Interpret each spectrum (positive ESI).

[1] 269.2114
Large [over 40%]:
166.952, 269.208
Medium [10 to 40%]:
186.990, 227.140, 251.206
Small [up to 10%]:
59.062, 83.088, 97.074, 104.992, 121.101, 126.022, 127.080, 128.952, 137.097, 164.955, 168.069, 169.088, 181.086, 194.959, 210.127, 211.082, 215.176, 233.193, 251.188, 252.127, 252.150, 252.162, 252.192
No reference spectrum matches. No formula scored well. Low-mass fragments fit 137.097 C9H13O+, 121.101 C9H13+. Retention 0.1 min.

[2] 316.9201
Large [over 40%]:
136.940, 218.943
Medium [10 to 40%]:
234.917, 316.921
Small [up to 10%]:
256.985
Reads as salt cluster ion (C4H9O8PNaK2+). Confidence 0.97. Retention 0.4 min.

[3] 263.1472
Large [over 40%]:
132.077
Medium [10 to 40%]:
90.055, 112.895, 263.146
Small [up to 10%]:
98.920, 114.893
Tentative composition C8H19N6O4+. Another ion of the same compound would help confirm this. Confidence 0.52. Retention 0.4 min.
Assigned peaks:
- m/z 263.146 C8H19N6O4+ precursor
- m/z 132.077 C4H10N3O2+ loss of C4H9N3O2
- m/z 90.055 C3H8NO2+ loss of C5H11N5O2

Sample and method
Species: Mus musculus
Health: muscular dystrophy model
Genotype: mdx/mTR mutant
Method: positive mode
Material: tibialis anterior skeletal muscle
Data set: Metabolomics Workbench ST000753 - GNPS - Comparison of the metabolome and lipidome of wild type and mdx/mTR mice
